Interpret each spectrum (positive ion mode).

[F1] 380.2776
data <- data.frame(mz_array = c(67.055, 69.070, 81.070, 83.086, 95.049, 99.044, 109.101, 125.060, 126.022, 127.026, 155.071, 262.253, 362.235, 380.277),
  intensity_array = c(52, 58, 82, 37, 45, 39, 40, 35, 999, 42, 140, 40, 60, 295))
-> Tentative composition C20H39NNaO4+. This ion alone may not settle the call. Some main peaks are unassigned, so the spectrum may be mixed. tR 5.2 min.

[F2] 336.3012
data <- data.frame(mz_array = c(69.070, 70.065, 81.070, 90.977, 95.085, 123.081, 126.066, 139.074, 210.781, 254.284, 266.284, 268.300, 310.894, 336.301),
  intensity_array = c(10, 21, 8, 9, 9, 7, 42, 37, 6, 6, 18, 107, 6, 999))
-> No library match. Ranked ion formulas (unconfirmed): C20H38N3O+, score 0.86. The first would be C20H37N3O as [M+H]+. If C20H38N3O+: peaks explained: 268.300 C18H38N+, 266.284 C18H36N+, 254.284 C17H36N+, 126.066 C5H8N3O+, 123.081 C8H11O+, 95.085 C7H11+, 81.070 C6H9+, 70.065 C4H8N+, 69.070 C5H9+. tR 5.5 min.

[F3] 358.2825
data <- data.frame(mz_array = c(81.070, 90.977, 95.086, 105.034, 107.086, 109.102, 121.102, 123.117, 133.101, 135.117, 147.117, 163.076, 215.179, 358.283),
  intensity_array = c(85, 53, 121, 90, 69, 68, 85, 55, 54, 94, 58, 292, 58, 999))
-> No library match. Formula: undetermined. By mass alone: 147.117 C11H15+, 135.117 C10H15+, 133.101 C10H13+, 123.117 C9H15+, 121.102 C9H13+, 109.102 C8H13+, 107.086 C8H11+, 95.086 C7H11+, 81.070 C6H9+. tR 5.6 min.

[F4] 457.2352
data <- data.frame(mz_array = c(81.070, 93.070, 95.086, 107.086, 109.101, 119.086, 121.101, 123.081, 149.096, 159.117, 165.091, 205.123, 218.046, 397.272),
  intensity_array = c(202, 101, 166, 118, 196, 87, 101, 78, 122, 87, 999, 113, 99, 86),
  ann = c("C6H9+", "C7H9+", "C7H11+", "C8H11+", "C8H13+", "C9H11+", "C9H13+", "C8H11O+", "C10H13O+", "C12H15+", "C10H13O2+", "C13H17O2+", NA, NA))
-> [M+K]+ of C25H38O5; probably Simvastatin, CCC(C)(C)C(=O)OC1CC(C)C=C2C=CC(C)C(CCC3CC(O)CC(=O)O3)C21 or a near isomer. This ion alone may not settle the call. tR 5.7 min.

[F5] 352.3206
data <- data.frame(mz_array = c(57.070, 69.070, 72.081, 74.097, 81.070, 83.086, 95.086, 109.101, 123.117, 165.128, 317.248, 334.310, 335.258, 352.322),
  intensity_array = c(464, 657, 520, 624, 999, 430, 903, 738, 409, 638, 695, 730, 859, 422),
  ann = c("C4H9+", "C5H9+", "C4H10N+", "C4H12N+", "C6H9+", "C6H11+", "C7H11+", "C8H13+", "C9H15+", "C11H17O+", NA, NA, NA, "precursor"))
-> Tentative composition C22H42NO2+. tR 5.8 min.

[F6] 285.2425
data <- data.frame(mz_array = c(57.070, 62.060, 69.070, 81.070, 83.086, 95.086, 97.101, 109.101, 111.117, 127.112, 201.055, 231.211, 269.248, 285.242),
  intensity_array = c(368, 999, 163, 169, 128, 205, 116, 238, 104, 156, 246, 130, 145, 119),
  ann = c("C4H9+", NA, "C5H9+", "C6H9+", "C6H11+", "C7H11+", "C7H13+", "C8H13+", "C8H15+", "C8H15O+", NA, "C17H27+", NA, "precursor"))
-> Composition C17H33O3+; not identified further. tR 5.8 min.

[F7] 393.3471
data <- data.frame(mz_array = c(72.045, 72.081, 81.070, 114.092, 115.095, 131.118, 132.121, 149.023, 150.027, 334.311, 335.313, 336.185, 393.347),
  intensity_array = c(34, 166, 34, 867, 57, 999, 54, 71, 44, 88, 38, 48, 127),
  ann = c(NA, "C4H10N+", NA, "C6H12NO+", NA, "C6H15N2O+", NA, NA, NA, "C22H40NO+", NA, NA, "precursor"))
-> C24H45N2O2+; most likely C24H44N2O2 as [M+H]+. No structure assigned. tR 5.9 min.

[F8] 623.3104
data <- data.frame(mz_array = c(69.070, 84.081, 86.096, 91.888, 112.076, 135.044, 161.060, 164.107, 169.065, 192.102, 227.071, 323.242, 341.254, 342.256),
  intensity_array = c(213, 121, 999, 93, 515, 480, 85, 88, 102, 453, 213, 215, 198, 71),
  ann = c("C5H9+", "C5H10N+", "C5H12N+", NA, "C6H10NO+", "C8H7O2+", "C10H9O2+", "C10H14NO+", "C12H9O+", "C11H14NO2+", "C14H11O3+", NA, NA, NA))
-> Tentative composition C38H43N2O6+. This scan alone may not settle the call. tR 6.0 min.
Structure candidates for C19H21NO3 [2M+H]+, most likely first: Piperettine, O=C(C=CC=CC=Cc1ccc2c(c1)OCO2)N1CCCCC1 (0.30) | none of these (0.70)

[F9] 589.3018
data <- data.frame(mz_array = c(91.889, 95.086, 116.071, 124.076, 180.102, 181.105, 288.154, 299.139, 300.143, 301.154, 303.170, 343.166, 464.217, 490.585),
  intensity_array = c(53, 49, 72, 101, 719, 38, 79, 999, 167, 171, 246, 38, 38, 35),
  ann = c(NA, "C7H11+", "C5H10NO2+", "C7H10NO+", "C10H14NO2+", NA, NA, "C17H19N2O3+", NA, "C17H21N2O3+", "C17H23N2O3+", NA, NA, NA))
-> [M+H]+ of C33H40N4O6; a weak lead is C=CC1=C(C)C(Cc2[nH]c(Cc3[nH]c(C=C4NC(=O)C(C)=C4CC)c(C)c3CCC(=O)O)c(CCC(=O)O)c2C)NC1=O or something close to it. Likely class: Tetrapyrroles and derivatives. tR 6.0 min.

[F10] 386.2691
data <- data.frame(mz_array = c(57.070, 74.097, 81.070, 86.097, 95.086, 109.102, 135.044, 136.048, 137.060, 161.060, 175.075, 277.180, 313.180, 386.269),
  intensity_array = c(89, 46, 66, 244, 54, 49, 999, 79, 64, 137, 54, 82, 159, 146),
  ann = c("C4H9+", "C4H12N+", "C6H9+", "C5H12N+", "C7H11+", "C8H13+", "C8H7O2+", NA, "C8H9O2+", "C10H9O2+", "C11H11O2+", "C17H25O3+", "C20H25O3+", "precursor"))
-> [M+H]+ of C24H35NO3; a weak lead is CC(C)CNC(=O)C=CCCCCCCCCC=Cc1ccc2c(c1)OCO2 or something close to it. Likely class: Benzodioxoles. tR 6.3 min.
Structure candidates for C24H35NO3 [M+H]+, most likely first: CC(C)CNC(=O)C=CCCCCCCCCC=Cc1ccc2c(c1)OCO2 (0.53) | none of these (0.47)

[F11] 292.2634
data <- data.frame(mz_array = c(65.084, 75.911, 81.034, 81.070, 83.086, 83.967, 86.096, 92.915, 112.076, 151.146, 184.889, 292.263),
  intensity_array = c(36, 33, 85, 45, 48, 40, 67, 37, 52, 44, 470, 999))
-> Tentative composition C19H34NO+. tR 6.8 min.

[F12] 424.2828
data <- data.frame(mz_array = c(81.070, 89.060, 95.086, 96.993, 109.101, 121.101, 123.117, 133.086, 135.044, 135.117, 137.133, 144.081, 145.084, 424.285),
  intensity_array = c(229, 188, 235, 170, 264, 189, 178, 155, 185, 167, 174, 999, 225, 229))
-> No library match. Ranked ion formulas (unconfirmed): C20H43NO6P+, score 0.49. By mass alone: 144.081 C10H10N+, 137.133 C10H17+, 135.117 C10H15+, 133.086 C6H13O3+, 123.117 C9H15+, 121.101 C9H13+, 109.101 C8H13+, 95.086 C7H11+, 89.060 C4H9O2+, 81.070 C6H9+. tR 6.9 min.

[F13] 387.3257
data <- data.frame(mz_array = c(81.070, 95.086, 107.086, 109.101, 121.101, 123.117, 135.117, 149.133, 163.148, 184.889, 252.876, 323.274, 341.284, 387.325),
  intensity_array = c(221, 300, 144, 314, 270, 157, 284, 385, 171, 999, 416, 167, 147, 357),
  ann = c("C6H9+", "C7H11+", "C8H11+", "C8H13+", "C9H13+", "C9H15+", "C10H15+", "C11H17+", "C12H19+", NA, NA, "C24H35+", "C24H37O+", "precursor"))
-> Tentative composition C26H43O2+. tR 7.0 min.

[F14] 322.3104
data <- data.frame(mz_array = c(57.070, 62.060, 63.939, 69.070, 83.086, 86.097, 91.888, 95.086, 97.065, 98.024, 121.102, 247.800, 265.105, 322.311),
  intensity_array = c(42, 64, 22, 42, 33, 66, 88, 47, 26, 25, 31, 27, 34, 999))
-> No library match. Formula: undetermined. By mass alone: 121.102 C9H13+, 98.024 C4H4NO2+, 97.065 C6H9O+, 95.086 C7H11+, 86.097 C5H12N+, 83.086 C6H11+, 69.070 C5H9+, 62.060 C2H8NO+, 57.070 C4H9+. tR 7.5 min.

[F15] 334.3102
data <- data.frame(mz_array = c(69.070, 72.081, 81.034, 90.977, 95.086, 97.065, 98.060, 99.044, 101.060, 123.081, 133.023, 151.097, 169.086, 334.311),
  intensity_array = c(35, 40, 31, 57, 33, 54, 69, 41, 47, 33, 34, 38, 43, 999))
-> Tentative composition C22H40NO+. tR 7.5 min.

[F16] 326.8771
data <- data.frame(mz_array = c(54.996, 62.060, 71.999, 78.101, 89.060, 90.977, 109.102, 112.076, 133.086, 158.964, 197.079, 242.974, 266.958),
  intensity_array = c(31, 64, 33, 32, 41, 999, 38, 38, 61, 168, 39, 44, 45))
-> Reads as inorganic or metal-containing ion. tR 7.5 min.

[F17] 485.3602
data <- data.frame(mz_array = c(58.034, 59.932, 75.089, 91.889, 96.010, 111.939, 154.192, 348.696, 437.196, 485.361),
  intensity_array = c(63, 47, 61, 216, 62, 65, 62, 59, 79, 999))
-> Composition C29H50NaO4+; not identified further. This ion alone may not settle the call. tR 7.6 min.

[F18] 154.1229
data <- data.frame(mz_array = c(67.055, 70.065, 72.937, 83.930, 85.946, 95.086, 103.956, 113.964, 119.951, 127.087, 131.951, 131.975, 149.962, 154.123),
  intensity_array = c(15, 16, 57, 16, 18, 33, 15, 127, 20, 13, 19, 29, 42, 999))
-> Reads as inorganic or metal-containing ion. tR 10.0 min.
